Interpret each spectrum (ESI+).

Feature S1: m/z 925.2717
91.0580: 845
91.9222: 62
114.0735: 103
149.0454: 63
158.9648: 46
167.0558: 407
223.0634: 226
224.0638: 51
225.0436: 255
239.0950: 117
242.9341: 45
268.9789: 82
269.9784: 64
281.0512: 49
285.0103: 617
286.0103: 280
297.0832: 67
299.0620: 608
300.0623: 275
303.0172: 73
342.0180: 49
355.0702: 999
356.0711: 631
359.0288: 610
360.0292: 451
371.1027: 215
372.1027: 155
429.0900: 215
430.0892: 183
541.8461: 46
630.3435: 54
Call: Reads as siloxane background ion. Retention time: 12.0 min.

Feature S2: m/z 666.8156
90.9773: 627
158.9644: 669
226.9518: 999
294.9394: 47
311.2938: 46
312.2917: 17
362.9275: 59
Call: Reads as inorganic or metal-containing ion. Retention time: 12.0 min.

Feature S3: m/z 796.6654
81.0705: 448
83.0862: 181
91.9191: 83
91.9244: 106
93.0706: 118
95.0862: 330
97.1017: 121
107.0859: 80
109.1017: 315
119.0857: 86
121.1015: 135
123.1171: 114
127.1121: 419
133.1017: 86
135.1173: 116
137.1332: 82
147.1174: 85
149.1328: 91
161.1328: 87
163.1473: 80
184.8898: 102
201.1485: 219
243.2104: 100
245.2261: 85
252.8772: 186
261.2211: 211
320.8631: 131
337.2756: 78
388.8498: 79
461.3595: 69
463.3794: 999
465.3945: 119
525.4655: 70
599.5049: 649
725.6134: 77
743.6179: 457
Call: Low-mass fragments fit 161.1328 C12H17+, 149.1328 C11H17+, 147.1174 C11H15+, 137.1332 C10H17+, 135.1173 C10H15+, 133.1017 C10H13+, 127.1121 C8H15O+, 123.1171 C9H15+, 121.1015 C9H13+, 119.0857 C9H11+, 109.1017 C8H13+, 107.0859 C8H11+, 97.1017 C7H13+, 95.0862 C7H11+, 93.0706 C7H9+, 83.0862 C6H11+, 81.0705 C6H9+. Retention time: 12.1 min.

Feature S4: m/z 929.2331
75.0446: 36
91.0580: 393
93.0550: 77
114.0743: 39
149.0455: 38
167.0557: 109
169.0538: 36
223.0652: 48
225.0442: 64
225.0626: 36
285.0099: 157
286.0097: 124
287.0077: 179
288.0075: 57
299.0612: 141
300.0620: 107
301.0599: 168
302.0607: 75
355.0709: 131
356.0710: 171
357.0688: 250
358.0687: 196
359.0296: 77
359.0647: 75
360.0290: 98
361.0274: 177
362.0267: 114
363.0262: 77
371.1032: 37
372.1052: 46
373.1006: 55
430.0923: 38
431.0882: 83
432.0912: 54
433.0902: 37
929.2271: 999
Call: Low-mass fragments fit 93.0550 C3H9O3+, 75.0446 C3H7O2+. Retention time: 12.2 min.

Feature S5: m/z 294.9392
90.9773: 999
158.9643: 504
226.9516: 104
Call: Reads as inorganic or metal-containing ion. Retention time: 12.2 min.

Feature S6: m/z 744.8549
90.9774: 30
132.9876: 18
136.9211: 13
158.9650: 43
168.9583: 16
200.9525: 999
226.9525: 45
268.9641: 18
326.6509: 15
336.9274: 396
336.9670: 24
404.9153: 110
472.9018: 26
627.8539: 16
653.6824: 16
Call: Likely salt cluster ion: C8H13O22PNa11+. Retention time: 12.5 min.

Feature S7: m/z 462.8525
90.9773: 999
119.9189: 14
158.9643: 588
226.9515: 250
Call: Likely salt cluster ion: C4H8O10Cl2Na6K+. Retention time: 12.6 min.

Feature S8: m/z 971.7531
81.0705: 55 C6H9+
90.9775: 42
95.0862: 36 C7H11+
107.9676: 47
107.9741: 58
109.1021: 39 C8H13+
157.9972: 25
163.1804: 30
173.1845: 24
198.9696: 29 CH4NaO10+
226.9534: 42
227.9931: 28
321.2416: 71 C18H34NaO3+
337.2372: 55
657.5090: 118
673.5026: 266 C39H70NaO7+
749.0552: 36
805.6801: 36 C46H93O10+
971.7513: 999 C57H104NaO10+ (precursor)
Call: Ion formula probably C57H104NaO10+. Retention time: 12.6 min.

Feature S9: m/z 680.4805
327.0779: 130
383.1407: 305 C22H24O4P+
439.2034: 559 C26H32O4P+
495.2661: 999 C30H40O4P+
551.3287: 510 C34H48O4P+
607.3914: 545 C38H56O4P+ (loss of C4H11N)
663.4537: 355 C42H64O4P+ (loss of NH3)
Call: [M+NH4]+ of C42H63O4P, probably Tris(2,4-di-tert-butylphenyl)phosphate, CC(C)(C)c1ccc(OP(=O)(Oc2ccc(C(C)(C)C)cc2C(C)(C)C)Oc2ccc(C(C)(C)C)cc2C(C)(C)C)c(C(C)(C)C)c1. Likely class: Organic phosphoric acids and derivatives. Retention time: 12.7 min.
Chance of each structure for C42H63O4P [M+NH4]+: Tris(2,4-di-tert-butylphenyl)phosphate, CC(C)(C)c1ccc(OP(=O)(Oc2ccc(C(C)(C)C)cc2C(C)(C)C)Oc2ccc(C(C)(C)C)cc2C(C)(C)C)c(C(C)(C)C)c1, p=84% | something else, p=16%

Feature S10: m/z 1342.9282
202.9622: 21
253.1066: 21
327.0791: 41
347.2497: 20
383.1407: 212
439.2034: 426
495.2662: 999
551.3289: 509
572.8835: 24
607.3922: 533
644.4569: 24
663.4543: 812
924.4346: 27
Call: Ion formula C84H130NO8P2+; adduct and structure open. This ion alone may not settle the call. Some main peaks are unassigned, so the spectrum may be mixed. Retention time: 12.7 min.

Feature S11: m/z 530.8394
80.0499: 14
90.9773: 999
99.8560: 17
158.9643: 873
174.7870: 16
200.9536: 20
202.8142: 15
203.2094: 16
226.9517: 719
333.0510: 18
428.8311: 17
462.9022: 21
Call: Likely salt cluster ion: C5H9O12Cl2Na7K+. Retention time: 12.8 min.

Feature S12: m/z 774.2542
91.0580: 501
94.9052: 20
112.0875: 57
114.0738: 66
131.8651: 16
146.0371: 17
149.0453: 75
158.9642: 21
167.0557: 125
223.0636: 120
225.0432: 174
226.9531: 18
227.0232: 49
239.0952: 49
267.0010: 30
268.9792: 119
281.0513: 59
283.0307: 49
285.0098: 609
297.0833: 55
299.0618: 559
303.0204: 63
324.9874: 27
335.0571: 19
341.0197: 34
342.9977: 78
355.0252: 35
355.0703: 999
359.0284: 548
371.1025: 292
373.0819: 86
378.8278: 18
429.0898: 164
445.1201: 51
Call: Reads as siloxane background ion. Retention time: 12.8 min.

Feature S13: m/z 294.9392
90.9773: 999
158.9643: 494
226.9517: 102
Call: Reads as inorganic or metal-containing ion. Retention time: 12.9 min.

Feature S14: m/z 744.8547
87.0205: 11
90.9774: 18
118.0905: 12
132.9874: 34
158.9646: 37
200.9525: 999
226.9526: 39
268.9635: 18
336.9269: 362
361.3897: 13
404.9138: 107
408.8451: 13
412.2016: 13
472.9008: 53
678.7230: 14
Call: Likely salt cluster ion: C8H13O22PNa11+. Retention time: 12.9 min.

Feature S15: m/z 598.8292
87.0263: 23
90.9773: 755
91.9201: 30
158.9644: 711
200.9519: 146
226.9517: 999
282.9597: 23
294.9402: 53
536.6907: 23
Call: Reads as inorganic or metal-containing ion. Retention time: 13.0 min.

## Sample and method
Acquired on: Q Exactive
Sample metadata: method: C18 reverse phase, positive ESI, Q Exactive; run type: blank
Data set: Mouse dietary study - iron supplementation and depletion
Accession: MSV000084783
